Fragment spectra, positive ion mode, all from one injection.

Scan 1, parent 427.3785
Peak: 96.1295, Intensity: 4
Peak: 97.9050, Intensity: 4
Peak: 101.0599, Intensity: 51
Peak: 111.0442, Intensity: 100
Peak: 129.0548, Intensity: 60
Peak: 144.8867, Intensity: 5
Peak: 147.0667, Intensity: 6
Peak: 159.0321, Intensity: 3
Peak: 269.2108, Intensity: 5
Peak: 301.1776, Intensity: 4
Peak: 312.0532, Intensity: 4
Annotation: C26H51O4+; most likely C26H50O4 as [M+H]+. No structure assigned. Likely class: Fatty Acyls. Observed at 262 s.
Peak formulas, by exact mass: 101.0599 = C5H9O2+ | 111.0442 = C6H7O2+ | 129.0548 = C6H9O3+ | 269.2108 = C16H29O3+
Chance of each structure for C26H50O4 [M+H]+: bis(8-methylnonyl) hexanedioate, CC(C)CCCCCCCOC(=O)CCCCC(=O)OCCCCCCCC(C)C, p=21% | didecyl hexanedioate, CCCCCCCCCCOC(=O)CCCCC(=O)OCCCCCCCCCC, p=8% | bis(5-methyl-2-propan-2-ylhexyl) hexanedioate, CC(C)CCC(COC(=O)CCCCC(=O)OCC(CCC(C)C)C(C)C)C(C)C, p=3% | none of these, p=68%

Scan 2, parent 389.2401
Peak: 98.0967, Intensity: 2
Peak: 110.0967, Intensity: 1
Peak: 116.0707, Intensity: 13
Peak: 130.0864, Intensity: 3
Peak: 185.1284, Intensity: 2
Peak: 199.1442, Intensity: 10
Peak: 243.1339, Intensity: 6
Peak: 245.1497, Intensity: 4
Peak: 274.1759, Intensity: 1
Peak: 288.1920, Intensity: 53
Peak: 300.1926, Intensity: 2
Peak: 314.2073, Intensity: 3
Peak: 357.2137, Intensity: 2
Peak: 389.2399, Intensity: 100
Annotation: Low-mass fragments fit 130.0864 C6H12NO2+, 116.0707 C5H10NO2+. Tentative formulas, best first: C17H33N4O6+ (97% of fragment height). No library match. Observed at 265 s.

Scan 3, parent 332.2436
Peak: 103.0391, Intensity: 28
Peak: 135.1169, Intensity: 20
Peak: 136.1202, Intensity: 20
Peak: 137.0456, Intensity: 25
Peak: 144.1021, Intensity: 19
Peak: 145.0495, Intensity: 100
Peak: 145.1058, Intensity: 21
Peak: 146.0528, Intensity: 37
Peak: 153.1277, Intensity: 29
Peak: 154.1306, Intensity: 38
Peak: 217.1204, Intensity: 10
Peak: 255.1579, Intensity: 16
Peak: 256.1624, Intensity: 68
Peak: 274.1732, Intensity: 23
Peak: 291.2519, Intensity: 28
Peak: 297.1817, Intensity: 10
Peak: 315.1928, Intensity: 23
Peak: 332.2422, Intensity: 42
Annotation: A weak lead: CAR 10:0;O, C17H33NO5, [M+H]+. Observed at 269 s.

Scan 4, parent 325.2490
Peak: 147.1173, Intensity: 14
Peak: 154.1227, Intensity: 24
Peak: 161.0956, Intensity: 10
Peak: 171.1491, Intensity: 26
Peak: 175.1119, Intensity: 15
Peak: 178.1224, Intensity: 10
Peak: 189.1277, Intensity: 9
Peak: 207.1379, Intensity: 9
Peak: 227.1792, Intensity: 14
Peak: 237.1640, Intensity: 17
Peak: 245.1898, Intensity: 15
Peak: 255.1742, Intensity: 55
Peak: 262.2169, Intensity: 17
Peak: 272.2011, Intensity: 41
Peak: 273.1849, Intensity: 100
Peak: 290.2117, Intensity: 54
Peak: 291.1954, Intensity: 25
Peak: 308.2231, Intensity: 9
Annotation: Best ion formula, uncertain: C18H33N2O3+. This spectrum alone may not be enough to confirm it. Observed at 293 s.
Peak formulas, by exact mass: 147.1173 = C11H15+ | 154.1227 = C9H16NO+ | 161.0956 = C11H13O+ | 171.1491 = C9H19N2O+ | 175.1119 = C12H15O+ | 178.1224 = C11H16NO+ | 207.1379 = C13H19O2+ | 227.1792 = C17H23+ | 245.1898 = C17H25O+ | 262.2169 = C17H28NO+ | 272.2011 = C18H26NO+ | 290.2117 = C18H28NO2+ | 308.2231 = C18H30NO3+

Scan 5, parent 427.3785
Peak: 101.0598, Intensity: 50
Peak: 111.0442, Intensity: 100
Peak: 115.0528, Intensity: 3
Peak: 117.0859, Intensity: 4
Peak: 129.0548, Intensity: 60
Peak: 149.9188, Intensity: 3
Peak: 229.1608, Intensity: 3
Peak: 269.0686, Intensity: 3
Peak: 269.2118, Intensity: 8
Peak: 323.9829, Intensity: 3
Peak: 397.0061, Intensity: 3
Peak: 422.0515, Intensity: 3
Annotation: C26H51O4+; most likely C26H50O4 as [M+H]+. No structure assigned. Likely class: Fatty Acyls. Observed at 321 s.
Peak formulas, by exact mass: 101.0598 = C5H9O2+ | 111.0442 = C6H7O2+ | 129.0548 = C6H9O3+ | 269.2118 = C16H29O3+
Chance of each structure for C26H50O4 [M+H]+: bis(8-methylnonyl) hexanedioate, CC(C)CCCCCCCOC(=O)CCCCC(=O)OCCCCCCCC(C)C, p=21% | didecyl hexanedioate, CCCCCCCCCCOC(=O)CCCCC(=O)OCCCCCCCCCC, p=8% | bis(5-methyl-2-propan-2-ylhexyl) hexanedioate, CC(C)CCC(COC(=O)CCCCC(=O)OCC(CCC(C)C)C(C)C)C(C)C, p=3% | none of these, p=68%

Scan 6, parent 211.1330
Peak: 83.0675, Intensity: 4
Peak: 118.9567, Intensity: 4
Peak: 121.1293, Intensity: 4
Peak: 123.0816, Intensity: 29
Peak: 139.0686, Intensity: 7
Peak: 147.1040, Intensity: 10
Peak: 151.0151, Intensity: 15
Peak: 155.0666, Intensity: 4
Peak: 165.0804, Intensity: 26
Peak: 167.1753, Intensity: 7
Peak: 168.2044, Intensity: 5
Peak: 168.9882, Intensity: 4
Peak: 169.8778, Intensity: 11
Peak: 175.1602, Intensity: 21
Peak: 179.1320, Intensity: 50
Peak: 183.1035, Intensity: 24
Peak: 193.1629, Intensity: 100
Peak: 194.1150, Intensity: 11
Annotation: The ion is C12H19O3+. A better scan would help confirm this. Some main peaks are unassigned, so the spectrum may be mixed. Observed at 333 s.

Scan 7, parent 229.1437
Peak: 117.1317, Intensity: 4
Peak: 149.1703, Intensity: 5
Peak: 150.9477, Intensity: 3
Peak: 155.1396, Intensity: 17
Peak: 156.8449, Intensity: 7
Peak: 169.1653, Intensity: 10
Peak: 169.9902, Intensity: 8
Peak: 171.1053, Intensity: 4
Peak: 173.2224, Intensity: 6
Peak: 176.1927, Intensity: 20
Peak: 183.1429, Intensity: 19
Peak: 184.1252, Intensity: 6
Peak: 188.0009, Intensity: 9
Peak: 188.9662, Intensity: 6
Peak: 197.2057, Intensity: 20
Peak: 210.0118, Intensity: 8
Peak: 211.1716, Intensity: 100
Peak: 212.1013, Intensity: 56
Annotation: Best ion formula, uncertain: C12H21O4+. Another ion of the same compound would help confirm this. Some main peaks are unassigned, so the spectrum may be mixed. Observed at 335 s.

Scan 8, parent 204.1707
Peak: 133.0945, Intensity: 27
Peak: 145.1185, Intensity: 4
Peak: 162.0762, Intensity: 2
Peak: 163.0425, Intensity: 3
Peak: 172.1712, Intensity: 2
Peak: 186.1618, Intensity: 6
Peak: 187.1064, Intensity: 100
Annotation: The ion is C9H22N3O2+. A better scan would help confirm this. Some main peaks are unassigned, so the spectrum may be mixed. Observed at 345 s.

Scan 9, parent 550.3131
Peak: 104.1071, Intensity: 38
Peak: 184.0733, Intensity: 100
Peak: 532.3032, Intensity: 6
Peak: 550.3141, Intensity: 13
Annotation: C26H49NO9P+; most likely C26H48NO9P as [M+H]+. No structure assigned. Likely class: Glycerophospholipids. Observed at 375 s.
Peak formulas, by exact mass: 104.1071 = C5H14NO+ | 184.0733 = C5H15NO4P+ | 532.3032 = C26H47NO8P+ | 550.3141 = C26H49NO9P+ (precursor)

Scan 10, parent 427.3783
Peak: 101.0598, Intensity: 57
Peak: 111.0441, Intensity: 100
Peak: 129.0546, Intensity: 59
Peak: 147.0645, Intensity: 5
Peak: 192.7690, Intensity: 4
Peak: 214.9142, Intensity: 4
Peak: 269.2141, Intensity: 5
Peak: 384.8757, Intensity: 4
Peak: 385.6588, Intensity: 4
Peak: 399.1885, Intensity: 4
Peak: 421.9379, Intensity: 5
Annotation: C26H51O4+; most likely C26H50O4 as [M+H]+. No structure assigned. Likely class: Fatty Acyls. Observed at 388 s.
Peak formulas, by exact mass: 101.0598 = C5H9O2+ | 111.0441 = C6H7O2+ | 129.0546 = C6H9O3+ | 147.0645 = C6H11O4+
Chance of each structure for C26H50O4 [M+H]+: bis(8-methylnonyl) hexanedioate, CC(C)CCCCCCCOC(=O)CCCCC(=O)OCCCCCCCC(C)C, p=21% | didecyl hexanedioate, CCCCCCCCCCOC(=O)CCCCC(=O)OCCCCCCCCCC, p=8% | bis(5-methyl-2-propan-2-ylhexyl) hexanedioate, CC(C)CCC(COC(=O)CCCCC(=O)OCC(CCC(C)C)C(C)C)C(C)C, p=3% | none of these, p=68%

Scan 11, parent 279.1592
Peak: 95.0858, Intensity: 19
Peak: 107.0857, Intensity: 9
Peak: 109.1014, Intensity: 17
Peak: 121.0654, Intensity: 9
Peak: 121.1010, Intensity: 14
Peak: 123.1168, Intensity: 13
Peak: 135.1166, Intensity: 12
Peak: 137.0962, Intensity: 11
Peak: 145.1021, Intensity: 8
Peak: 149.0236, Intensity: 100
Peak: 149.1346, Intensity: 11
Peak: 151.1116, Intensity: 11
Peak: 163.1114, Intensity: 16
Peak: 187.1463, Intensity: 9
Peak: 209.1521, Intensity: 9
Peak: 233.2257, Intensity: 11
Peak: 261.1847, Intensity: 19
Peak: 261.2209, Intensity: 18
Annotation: C16H23O4+; most likely C16H22O4 as [M+H]+. No structure assigned. Likely class: Benzene and substituted derivatives. Observed at 420 s.
Peak formulas, by exact mass: 95.0858 = C7H11+ | 107.0857 = C8H11+ | 109.1014 = C8H13+ | 121.0654 = C8H9O+ | 121.1010 = C9H13+ | 123.1168 = C9H15+ | 135.1166 = C10H15+ | 137.0962 = C9H13O+ | 145.1021 = C11H13+ | 149.0236 = C8H5O3+ | 151.1116 = C10H15O+ | 163.1114 = C11H15O+

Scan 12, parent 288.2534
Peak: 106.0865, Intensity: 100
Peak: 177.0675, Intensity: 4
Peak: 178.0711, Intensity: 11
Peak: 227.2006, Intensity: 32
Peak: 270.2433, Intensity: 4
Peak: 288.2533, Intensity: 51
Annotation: Likely Lauryl diethanolamide, CCCCCCCCCCCC(=O)N(CCO)CCO or a close isomer (C16H33NO3, [M+H]+). Likely class: Fatty Acyls. Observed at 424 s.
Peak formulas, by exact mass: 106.0865 = C4H12NO2+ | 227.2006 = C14H27O2+ | 288.2533 = C16H34NO3+ (precursor)
Chance of each structure for C16H33NO3 [M+H]+: Lauryl diethanolamide, CCCCCCCCCCCC(=O)N(CCO)CCO, p=43% | none of these, p=57%

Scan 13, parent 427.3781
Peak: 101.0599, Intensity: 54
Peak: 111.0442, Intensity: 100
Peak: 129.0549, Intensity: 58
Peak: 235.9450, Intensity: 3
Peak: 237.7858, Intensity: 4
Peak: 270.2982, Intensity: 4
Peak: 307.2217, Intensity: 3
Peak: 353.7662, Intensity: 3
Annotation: C26H51O4+; most likely C26H50O4 as [M+H]+. No structure assigned. Likely class: Fatty Acyls. Observed at 451 s.
Peak formulas, by exact mass: 101.0599 = C5H9O2+ | 111.0442 = C6H7O2+ | 129.0549 = C6H9O3+
Chance of each structure for C26H50O4 [M+H]+: bis(8-methylnonyl) hexanedioate, CC(C)CCCCCCCOC(=O)CCCCC(=O)OCCCCCCCC(C)C, p=21% | didecyl hexanedioate, CCCCCCCCCCOC(=O)CCCCC(=O)OCCCCCCCCCC, p=8% | bis(5-methyl-2-propan-2-ylhexyl) hexanedioate, CC(C)CCC(COC(=O)CCCCC(=O)OCC(CCC(C)C)C(C)C)C(C)C, p=3% | none of these, p=68%

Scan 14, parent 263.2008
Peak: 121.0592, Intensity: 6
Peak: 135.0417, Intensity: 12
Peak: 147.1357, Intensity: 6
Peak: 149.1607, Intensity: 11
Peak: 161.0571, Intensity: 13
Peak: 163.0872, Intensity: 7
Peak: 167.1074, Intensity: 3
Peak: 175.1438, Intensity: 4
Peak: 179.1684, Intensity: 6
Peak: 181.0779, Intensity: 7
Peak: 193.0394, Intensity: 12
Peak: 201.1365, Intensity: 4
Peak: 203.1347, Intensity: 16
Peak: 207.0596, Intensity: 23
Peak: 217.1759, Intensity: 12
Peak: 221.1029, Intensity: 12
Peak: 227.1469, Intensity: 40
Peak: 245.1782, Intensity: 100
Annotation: The ion is C17H27O2+. A better scan would help confirm this. Some main peaks are unassigned, so the spectrum may be mixed. Observed at 458 s.

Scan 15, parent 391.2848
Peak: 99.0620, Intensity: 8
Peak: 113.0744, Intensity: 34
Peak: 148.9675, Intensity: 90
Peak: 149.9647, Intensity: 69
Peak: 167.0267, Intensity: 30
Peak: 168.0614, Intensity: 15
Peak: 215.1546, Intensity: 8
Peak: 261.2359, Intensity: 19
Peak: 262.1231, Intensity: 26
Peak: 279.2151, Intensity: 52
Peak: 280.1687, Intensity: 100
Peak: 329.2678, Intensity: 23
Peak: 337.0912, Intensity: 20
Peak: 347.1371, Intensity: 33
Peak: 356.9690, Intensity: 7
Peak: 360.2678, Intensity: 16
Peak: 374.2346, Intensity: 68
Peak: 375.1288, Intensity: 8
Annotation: Best ion formula, uncertain: C24H39O4+. Some main peaks are unassigned, so the spectrum may be mixed. Observed at 459 s.

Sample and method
Sample origin: Mus musculus
Instrument: LTQ Orbitrap Velos Pro
Time: 1 days
Method: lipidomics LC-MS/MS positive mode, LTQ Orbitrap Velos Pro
Material: lung
Project: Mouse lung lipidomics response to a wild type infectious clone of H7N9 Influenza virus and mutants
